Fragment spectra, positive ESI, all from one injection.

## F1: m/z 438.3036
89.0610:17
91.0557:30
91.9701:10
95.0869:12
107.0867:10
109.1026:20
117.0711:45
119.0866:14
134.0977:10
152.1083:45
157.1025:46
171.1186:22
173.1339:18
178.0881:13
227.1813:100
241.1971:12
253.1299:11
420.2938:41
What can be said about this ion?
Neutral losses: H2O to 420.2938. Low-mass fragments fit 173.1339 C13H17+, 157.1025 C12H13+, 152.1083 C9H14NO+, 134.0977 C9H12N+, 119.0866 C9H11+, 117.0711 C9H9+, 107.0867 C8H11+, 95.0869 C7H11+, 89.0610 C4H9O2+. Commonly read as 89.0610 (polyethylene glycol unit), though other structures fit. No formula scored well. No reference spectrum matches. Retention 312 s.

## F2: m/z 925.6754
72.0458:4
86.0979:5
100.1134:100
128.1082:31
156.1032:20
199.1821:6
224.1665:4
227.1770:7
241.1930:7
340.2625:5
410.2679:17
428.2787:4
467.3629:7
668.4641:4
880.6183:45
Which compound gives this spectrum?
Neutral losses: C2H7N to 880.6183. Low-mass fragments fit 156.1032 C8H14NO2+, 128.1082 C7H14NO+, 100.1134 C6H14N+. No formula scored well. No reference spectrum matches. Retention 313 s.

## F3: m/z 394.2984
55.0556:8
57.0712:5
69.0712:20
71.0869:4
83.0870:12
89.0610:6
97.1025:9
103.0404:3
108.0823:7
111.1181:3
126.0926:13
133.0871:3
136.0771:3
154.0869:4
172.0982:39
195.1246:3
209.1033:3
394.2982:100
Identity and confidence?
Low-mass fragments fit 172.0982 C8H14NO3+, 136.0771 C8H10NO+, 133.0871 C6H13O3+, 126.0926 C7H12NO+, 111.1181 C8H15+, 97.1025 C7H13+, 89.0610 C4H9O2+. No formula scored well. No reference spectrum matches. Retention 313 s.

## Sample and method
Species: Solanum tuberosum
Acquired on: Orbitrap
Extract: methanol with 1% acetic acid
Material: tuber skin (periderm)
MassIVE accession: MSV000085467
